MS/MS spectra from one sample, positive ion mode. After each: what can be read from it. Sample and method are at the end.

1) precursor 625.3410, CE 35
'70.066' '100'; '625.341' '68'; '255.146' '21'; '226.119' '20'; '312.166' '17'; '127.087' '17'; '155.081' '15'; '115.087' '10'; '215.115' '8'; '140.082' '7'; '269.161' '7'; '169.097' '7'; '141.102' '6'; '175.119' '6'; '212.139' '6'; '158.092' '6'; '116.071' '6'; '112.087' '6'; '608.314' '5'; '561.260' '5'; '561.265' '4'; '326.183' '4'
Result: C26H45N10O8+; most likely C26H44N10O8 as [M+H]+. No structure assigned. Likely class: Polypeptides.
Fragment ions: 70.066 C4H8N+; 112.087 C5H10N3+; 115.087 C5H11N2O+; 116.071 C5H10NO2+; 127.087 C6H11N2O+; 140.082 C6H10N3O+; 141.102 C7H13N2O+; 155.081 C7H11N2O2+; 158.092 C6H12N3O2+; 169.097 C8H13N2O2+; 175.119 C6H15N4O2+; 212.139 C10H18N3O2+; 215.115 C8H15N4O3+; 226.119 C10H16N3O3+; 255.146 C11H19N4O3+; 269.161 C12H21N4O3+; 326.183 C14H24N5O4+; 625.341 C26H45N10O8+ precursor

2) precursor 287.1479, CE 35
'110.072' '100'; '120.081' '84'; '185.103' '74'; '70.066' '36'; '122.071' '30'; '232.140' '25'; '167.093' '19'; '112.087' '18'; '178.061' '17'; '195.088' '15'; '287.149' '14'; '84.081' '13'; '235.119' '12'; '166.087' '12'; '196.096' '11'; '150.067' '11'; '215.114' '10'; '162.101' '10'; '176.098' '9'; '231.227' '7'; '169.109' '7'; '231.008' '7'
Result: Low-mass fragments fit 169.109 C7H13N4O+, 167.093 C7H11N4O+, 166.087 C9H12NO2+, 122.071 C6H8N3+, 120.081 C8H10N+, 112.087 C5H10N3+, 110.072 C5H8N3+, 84.081 C5H10N+. Often a marker: 120.081 (phenylalanine immonium), 110.072 (histidine immonium); isomers are possible.

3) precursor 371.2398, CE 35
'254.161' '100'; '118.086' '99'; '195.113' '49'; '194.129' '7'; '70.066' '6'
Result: Low-mass fragments fit 118.086 C5H12NO2+.

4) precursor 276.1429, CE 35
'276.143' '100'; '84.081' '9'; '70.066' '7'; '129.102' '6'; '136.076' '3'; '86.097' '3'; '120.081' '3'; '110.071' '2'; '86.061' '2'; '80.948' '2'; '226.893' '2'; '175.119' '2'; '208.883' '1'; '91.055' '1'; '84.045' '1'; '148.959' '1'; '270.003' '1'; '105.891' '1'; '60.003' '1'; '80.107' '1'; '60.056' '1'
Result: [M+Na]+ of C11H19N5O2; a weak lead is Verpacamide A, NC(N)=NCCCC1NC(=O)C2CCCN2C1=O or something close to it. Likely class: Carboxylic acids and derivatives. Another ion of the same compound would help confirm this.
Fragment ions: 70.066 C4H8N+; 84.045 C4H6NO+; 84.081 C5H10N+; 86.061 C4H8NO+; 86.097 C5H12N+; 91.055 C7H7+; 110.071 C5H8N3+; 120.081 C8H10N+; 129.102 C6H13N2O+; 136.076 C8H10NO+; 175.119 C6H15N4O2+; 276.143 C11H19N5NaO2+ precursor

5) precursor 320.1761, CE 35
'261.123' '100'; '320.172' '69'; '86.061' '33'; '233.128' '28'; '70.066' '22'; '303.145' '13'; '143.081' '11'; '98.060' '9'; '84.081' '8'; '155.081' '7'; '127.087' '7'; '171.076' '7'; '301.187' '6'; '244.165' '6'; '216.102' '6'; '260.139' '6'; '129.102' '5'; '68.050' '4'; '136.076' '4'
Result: Low-mass fragments fit 171.076 C7H11N2O3+, 155.081 C7H11N2O2+, 143.081 C6H11N2O2+, 129.102 C6H13N2O+, 127.087 C6H11N2O+, 98.060 C5H8NO+, 86.061 C4H8NO+, 84.081 C5H10N+.

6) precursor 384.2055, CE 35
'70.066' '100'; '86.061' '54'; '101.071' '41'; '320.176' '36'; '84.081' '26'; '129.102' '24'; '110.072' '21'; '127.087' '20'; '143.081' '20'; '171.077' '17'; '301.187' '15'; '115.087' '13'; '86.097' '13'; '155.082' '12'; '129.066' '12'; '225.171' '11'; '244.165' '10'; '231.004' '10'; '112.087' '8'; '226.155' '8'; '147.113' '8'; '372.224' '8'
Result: Low-mass fragments fit 171.077 C7H11N2O3+, 155.082 C7H11N2O2+, 147.113 C6H15N2O2+, 143.081 C6H11N2O2+, 129.102 C6H13N2O+, 129.066 C5H9N2O2+, 127.087 C6H11N2O+, 115.087 C5H11N2O+, 112.087 C5H10N3+, 110.072 C5H8N3+, 101.071 C4H9N2O+, 86.097 C5H12N+, 86.061 C4H8NO+, 84.081 C5H10N+. Often a marker: 110.072 (histidine immonium), 84.081 (lysine or pipecolate immonium); isomers are possible.

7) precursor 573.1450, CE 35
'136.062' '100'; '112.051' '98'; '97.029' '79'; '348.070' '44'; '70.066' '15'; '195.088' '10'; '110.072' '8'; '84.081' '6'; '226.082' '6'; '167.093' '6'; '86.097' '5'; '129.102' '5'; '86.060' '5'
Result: [M+H]+ of C19H25N8O11P; a weak lead is Nc1ccn(C2OC(CO)C(O)C2OP(=O)(O)OCC2OC(n3cnc4c(N)ncnc43)C(O)C2O)c(=O)n1 or something close to it. Likely class: Pyrimidine nucleotides.
Chance of each structure for C19H25N8O11P [M+H]+: Nc1ccn(C2OC(COP(=O)(O)OC3C(CO)OC(n4cnc5c(N)ncnc54)C3O)C(O)C2O)c(=O)n1 30%; Nc1ccn(C2OC(CO)C(O)C2OP(=O)(O)OCC2OC(n3cnc4c(N)ncnc43)C(O)C2O)c(=O)n1 14%; CpA, Nc1ccn(C2OC(CO)C(OP(=O)(O)OCC3OC(n4cnc5c(N)ncnc54)C(O)C3O)C2O)c(=O)n1 12%; Nc1ccn(C2OC(COP(=O)(O)OC3C(O)C(CO)OC3n3cnc4c(N)ncnc43)C(O)C2O)c(=O)n1 7%; something else 37%
Fragment ions: 70.066 C4H8N+; 84.081 C5H10N+; 86.060 C4H8NO+; 86.097 C5H12N+; 97.029 C5H5O2+; 110.072 C5H8N3+; 112.051 C4H6N3O+; 129.102 C6H13N2O+; 136.062 C5H6N5+

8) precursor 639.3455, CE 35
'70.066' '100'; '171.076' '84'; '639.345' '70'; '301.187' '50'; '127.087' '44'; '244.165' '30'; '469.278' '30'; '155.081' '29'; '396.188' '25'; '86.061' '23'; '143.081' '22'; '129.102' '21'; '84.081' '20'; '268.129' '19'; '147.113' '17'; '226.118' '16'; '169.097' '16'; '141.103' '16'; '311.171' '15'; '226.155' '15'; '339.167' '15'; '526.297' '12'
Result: Low-mass fragments fit 171.076 C7H11N2O3+, 169.097 C8H13N2O2+, 155.081 C7H11N2O2+, 147.113 C6H15N2O2+, 143.081 C6H11N2O2+, 141.103 C7H13N2O+, 127.087 C6H11N2O+, 84.081 C5H10N+. Often a marker: 84.081 (lysine or pipecolate immonium); isomers are possible.

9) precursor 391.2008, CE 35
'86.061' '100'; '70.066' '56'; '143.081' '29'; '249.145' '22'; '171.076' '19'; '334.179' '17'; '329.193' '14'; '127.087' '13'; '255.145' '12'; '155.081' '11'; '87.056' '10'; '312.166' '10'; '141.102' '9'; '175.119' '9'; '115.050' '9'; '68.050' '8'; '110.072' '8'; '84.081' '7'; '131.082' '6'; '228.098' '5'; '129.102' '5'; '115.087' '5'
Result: Low-mass fragments fit 171.076 C7H11N2O3+, 155.081 C7H11N2O2+, 143.081 C6H11N2O2+, 141.102 C7H13N2O+, 131.082 C5H11N2O2+, 129.102 C6H13N2O+, 127.087 C6H11N2O+, 115.050 C4H7N2O2+, 110.072 C5H8N3+, 87.056 C3H7N2O+, 86.061 C4H8NO+.

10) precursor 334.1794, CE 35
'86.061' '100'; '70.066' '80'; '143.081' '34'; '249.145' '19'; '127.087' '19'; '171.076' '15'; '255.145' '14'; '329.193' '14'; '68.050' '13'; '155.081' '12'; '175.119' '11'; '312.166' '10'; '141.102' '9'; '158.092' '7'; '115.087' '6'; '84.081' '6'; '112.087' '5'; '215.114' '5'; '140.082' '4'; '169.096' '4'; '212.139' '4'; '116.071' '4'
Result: Tentative composition C14H28N3O4S+. The call may need more than this one scan.
Chance of each structure for C14H27N3O4S [M+H]+: Ala-Ile-Met, CCC(C)C(NC(=O)C(C)N)C(=O)NC(CCSC)C(=O)O 17%; Ala-Leu-Met, CSCCC(NC(=O)C(CC(C)C)NC(=O)C(C)N)C(=O)O 4%; something else 79%
Fragment ions: 68.050 C4H6N+; 70.066 C4H8N+; 84.081 C5H10N+; 86.061 C4H8NO+; 112.087 C5H10N3+; 115.087 C5H11N2O+; 116.071 C5H10NO2+; 127.087 C6H11N2O+; 140.082 C6H10N3O+; 141.102 C7H13N2O+; 143.081 C6H11N2O2+; 155.081 C7H11N2O2+; 158.092 C6H12N3O2+; 169.096 C8H13N2O2+; 171.076 C7H11N2O3+; 212.139 C10H18N3O2+

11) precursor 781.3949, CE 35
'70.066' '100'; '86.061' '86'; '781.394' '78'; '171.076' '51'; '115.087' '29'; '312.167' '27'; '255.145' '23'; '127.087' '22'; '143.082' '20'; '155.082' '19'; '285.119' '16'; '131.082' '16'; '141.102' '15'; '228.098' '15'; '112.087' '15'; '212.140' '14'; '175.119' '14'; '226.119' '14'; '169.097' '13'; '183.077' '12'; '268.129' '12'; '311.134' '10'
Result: Low-mass fragments fit 171.076 C7H11N2O3+, 169.097 C8H13N2O2+, 155.082 C7H11N2O2+, 143.082 C6H11N2O2+, 141.102 C7H13N2O+, 131.082 C5H11N2O2+, 127.087 C6H11N2O+, 115.087 C5H11N2O+, 112.087 C5H10N3+, 86.061 C4H8NO+.

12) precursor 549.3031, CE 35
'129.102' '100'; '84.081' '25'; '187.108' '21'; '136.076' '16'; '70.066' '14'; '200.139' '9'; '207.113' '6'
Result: [M+H]+ of C26H40N6O7; a weak lead is CC(NC(=O)C1CCCN1C(=O)C(CCCCN)NC(=O)C(C)NC(=O)C(N)Cc1ccc(O)cc1)C(=O)O or something close to it. Likely class: Polypeptides.
Chance of each structure for C26H40N6O7 [M+H]+: CC(NC(=O)C1CCCN1C(=O)C(CCCCN)NC(=O)C(C)NC(=O)C(N)Cc1ccc(O)cc1)C(=O)O 56%; something else 44%
Fragment ions: 70.066 C4H8N+; 84.081 C5H10N+; 129.102 C6H13N2O+; 136.076 C8H10NO+; 187.108 C8H15N2O3+; 200.139 C9H18N3O2+; 207.113 C11H15N2O2+

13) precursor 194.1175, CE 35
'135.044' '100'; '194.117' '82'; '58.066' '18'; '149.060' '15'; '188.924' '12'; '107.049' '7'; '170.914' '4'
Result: [M]+ of C11H16NO2; best candidate, uncertain: (4-carboxyphenyl)methyl-trimethylazanium, C[N+](C)(C)Cc1ccc(C(=O)O)cc1.
Chance of each structure for C11H16NO2 [M]+: (4-carboxyphenyl)methyl-trimethylazanium, C[N+](C)(C)Cc1ccc(C(=O)O)cc1 63%; (3-carboxyphenyl)methyl-trimethylazanium, C[N+](C)(C)Cc1cccc(C(=O)O)c1 3%; something else 34%
Fragment ions: 58.066 C3H8N+; 107.049 C7H7O+ (loss of C4H9NO); 135.044 C8H7O2+ (loss of C3H9N); 149.060 C9H9O2+ (loss of C2H7N); 194.117 C11H16NO2+ precursor

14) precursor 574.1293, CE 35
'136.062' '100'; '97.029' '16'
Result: C19H25N7O12P+; most likely C19H24N7O12P as [M+H]+. No structure assigned.
Chance of each structure for C19H24N7O12P [M+H]+: Nc1ncnc2c1ncn2C1OC(CO)C(OP(=O)(O)OCC2OC(n3ccc(=O)[nH]c3=O)C(O)C2O)C1O 25%; Uridylyladenosine, Nc1ncnc2c1ncn2C1OC(COP(=O)(O)OC2C(CO)OC(n3ccc(=O)[nH]c3=O)C2O)C(O)C1O 17%; something else 58%
Fragment ions: 97.029 C5H5O2+; 136.062 C5H6N5+

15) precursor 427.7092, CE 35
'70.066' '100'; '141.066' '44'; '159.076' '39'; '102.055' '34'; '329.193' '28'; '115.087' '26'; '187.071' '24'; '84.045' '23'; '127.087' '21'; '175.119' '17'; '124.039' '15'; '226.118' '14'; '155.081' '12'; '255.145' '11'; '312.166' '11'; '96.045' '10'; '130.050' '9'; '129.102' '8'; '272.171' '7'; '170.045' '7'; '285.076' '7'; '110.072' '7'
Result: Low-mass fragments fit 170.045 C7H8NO4+, 159.076 C6H11N2O3+, 155.081 C7H11N2O2+, 141.066 C6H9N2O2+, 130.050 C5H8NO3+, 129.102 C6H13N2O+, 127.087 C6H11N2O+, 124.039 C6H6NO2+, 115.087 C5H11N2O+, 110.072 C5H8N3+, 102.055 C4H8NO2+, 96.045 C5H6NO+, 84.045 C4H6NO+. Often a marker: 84.045 (glutamate or glutamine fragment); isomers are possible.

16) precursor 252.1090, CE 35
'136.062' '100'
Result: [M+H]+ of C10H13N5O3; best candidate, uncertain: Deoxyadenosine, Nc1ncnc2c1ncn2C1CC(O)C(CO)O1.
Chance of each structure for C10H13N5O3 [M+H]+: Deoxyadenosine, Nc1ncnc2c1ncn2C1CC(O)C(CO)O1 58%; 5'-deoxyadenosine, CC1OC(n2cnc3c(N)ncnc32)C(O)C1O 4%; cordycepin, Nc1ncnc2c1ncn2C1OC(CO)CC1O 4%; something else 34%
Fragment ions: 136.062 C5H6N5+

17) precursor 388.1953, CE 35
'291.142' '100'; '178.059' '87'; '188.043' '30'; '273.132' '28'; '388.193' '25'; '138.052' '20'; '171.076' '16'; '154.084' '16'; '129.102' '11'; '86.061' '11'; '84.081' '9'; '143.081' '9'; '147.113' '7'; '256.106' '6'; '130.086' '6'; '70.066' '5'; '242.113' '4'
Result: [M+Na]+ of C17H27N5O4; a weak lead is CC(C)CC(N)C(=O)NC(Cc1cnc[nH]1)C(=O)N1CCCC1C(=O)O or something close to it.
Chance of each structure for C17H27N5O4 [M+Na]+: CC(C)CC(N)C(=O)NC(Cc1cnc[nH]1)C(=O)N1CCCC1C(=O)O 9%; CCC(C)C(N)C(=O)NC(Cc1cnc[nH]1)C(=O)N1CCCC1C(=O)O 6%; something else 85%
Fragment ions: 70.066 C4H8N+; 84.081 C5H10N+; 86.061 C4H8NO+; 129.102 C6H13N2O+; 130.086 C6H12NO2+; 138.052 C5H9NNaO2+; 143.081 C6H11N2O2+; 147.113 C6H15N2O2+; 154.084 C6H13NNaO2+; 171.076 C7H11N2O3+; 178.059 C6H9N3NaO2+; 188.043 C7H7N3NaO2+; 242.113 C10H16N3O4+; 256.106 C12H15N3NaO2+; 273.132 C12H18N4NaO2+; 291.142 C12H20N4NaO3+ (loss of C5H7NO); 388.193 C17H27N5NaO4+ precursor

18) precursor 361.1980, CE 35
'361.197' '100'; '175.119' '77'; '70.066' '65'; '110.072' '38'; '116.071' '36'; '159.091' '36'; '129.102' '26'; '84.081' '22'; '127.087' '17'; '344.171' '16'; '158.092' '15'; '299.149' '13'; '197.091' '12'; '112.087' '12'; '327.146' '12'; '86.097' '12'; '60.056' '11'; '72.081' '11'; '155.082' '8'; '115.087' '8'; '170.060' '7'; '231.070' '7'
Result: [M+H]+ of C17H24N6O3; a weak lead is tryptophylarginine, NC(N)=NCCCC(NC(=O)C(N)Cc1c[nH]c2ccccc12)C(=O)O or something close to it. Likely class: Carboxylic acids and derivatives.
Chance of each structure for C17H24N6O3 [M+H]+: tryptophylarginine, NC(N)=NCCCC(NC(=O)C(N)Cc1c[nH]c2ccccc12)C(=O)O 53%; N=C(N)NCCCC(N)C(=O)NC(Cc1c[nH]c2ccccc12)C(=O)O 10%; something else 37%
Fragment ions: 70.066 C4H8N+; 72.081 C4H10N+; 84.081 C5H10N+; 86.097 C5H12N+; 110.072 C5H8N3+; 112.087 C5H10N3+; 115.087 C5H11N2O+; 116.071 C5H10NO2+; 127.087 C6H11N2O+; 129.102 C6H13N2O+; 155.082 C7H11N2O2+; 158.092 C6H12N3O2+; 159.091 C10H11N2+; 170.060 C11H8NO+; 175.119 C6H15N4O2+; 197.091 C7H11N5O2+•; 361.197 C17H25N6O3+ precursor

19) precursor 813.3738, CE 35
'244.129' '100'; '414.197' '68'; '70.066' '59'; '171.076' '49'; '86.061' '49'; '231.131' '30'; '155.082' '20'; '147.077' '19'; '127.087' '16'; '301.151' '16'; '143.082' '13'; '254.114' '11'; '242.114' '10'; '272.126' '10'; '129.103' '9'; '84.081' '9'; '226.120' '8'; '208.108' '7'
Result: Low-mass fragments fit 171.076 C7H11N2O3+, 155.082 C7H11N2O2+, 147.077 C5H11N2O3+, 143.082 C6H11N2O2+, 127.087 C6H11N2O+, 86.061 C4H8NO+, 84.081 C5H10N+.

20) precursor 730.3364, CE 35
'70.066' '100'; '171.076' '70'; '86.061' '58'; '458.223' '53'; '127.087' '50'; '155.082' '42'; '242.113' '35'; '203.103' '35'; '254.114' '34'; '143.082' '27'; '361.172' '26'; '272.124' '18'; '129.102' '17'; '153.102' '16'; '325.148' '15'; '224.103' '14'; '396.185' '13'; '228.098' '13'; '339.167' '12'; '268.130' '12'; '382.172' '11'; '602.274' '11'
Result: Low-mass fragments fit 171.076 C7H11N2O3+, 155.082 C7H11N2O2+, 153.102 C8H13N2O+, 143.082 C6H11N2O2+, 129.102 C6H13N2O+, 127.087 C6H11N2O+.

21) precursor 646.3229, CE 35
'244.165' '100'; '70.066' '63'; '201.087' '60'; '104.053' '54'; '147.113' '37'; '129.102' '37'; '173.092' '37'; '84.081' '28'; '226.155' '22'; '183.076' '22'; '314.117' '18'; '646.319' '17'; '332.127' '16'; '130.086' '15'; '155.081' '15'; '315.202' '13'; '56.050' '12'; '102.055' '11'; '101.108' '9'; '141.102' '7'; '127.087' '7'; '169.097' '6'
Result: [M+H]+ of C27H47N7O9S; a weak lead is CSCCC(NC(=O)C(C)NC(=O)C(N)CCC(=O)O)C(=O)NC(C)C(=O)N1CCCC1C(=O)NC(CCCCN)C(=O)O or something close to it. Likely class: Polypeptides.
Chance of each structure for C27H47N7O9S [M+H]+: CSCCC(NC(=O)C(C)NC(=O)C(N)CCC(=O)O)C(=O)NC(C)C(=O)N1CCCC1C(=O)NC(CCCCN)C(=O)O 58%; something else 42%
Fragment ions: 56.050 C3H6N+; 70.066 C4H8N+; 84.081 C5H10N+; 101.108 C5H13N2+; 102.055 C4H8NO2+; 104.053 C4H10NS+; 127.087 C6H11N2O+; 129.102 C6H13N2O+; 130.086 C6H12NO2+; 141.102 C7H13N2O+; 147.113 C6H15N2O2+; 155.081 C7H11N2O2+; 169.097 C8H13N2O2+; 173.092 C7H13N2O3+; 183.076 C8H11N2O3+; 201.087 C8H13N2O4+; 226.155 C11H20N3O2+; 244.165 C11H22N3O3+; 314.117 C13H20N3O4S+; 646.319 C27H48N7O9S+ precursor

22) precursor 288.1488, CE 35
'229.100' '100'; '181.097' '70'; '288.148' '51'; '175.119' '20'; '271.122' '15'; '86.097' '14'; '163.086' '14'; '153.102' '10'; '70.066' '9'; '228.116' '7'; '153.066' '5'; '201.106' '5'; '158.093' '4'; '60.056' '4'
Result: C11H22N5O2S+; most likely C11H21N5O2S as [M+H]+. No structure assigned.
Chance of each structure for C11H21N5O2S [M+H]+: CSCCC1NC(=O)C(CCCNC(=N)N)NC1=O (in silico) 20%; something else 80%
Fragment ions: 70.066 C4H8N+; 86.097 C5H12N+; 153.066 C7H9N2O2+; 153.102 C8H13N2O+; 158.093 C6H12N3O2+; 163.086 C9H11N2O+; 175.119 C6H15N4O2+; 181.097 C9H13N2O2+; 201.106 C9H17N2OS+ (loss of C2H5N3O); 228.116 C10H18N3OS+ (loss of CH4N2O); 229.100 C10H17N2O2S+ (loss of CH5N3); 271.122 C11H19N4O2S+ (loss of NH3); 288.148 C11H22N5O2S+ precursor
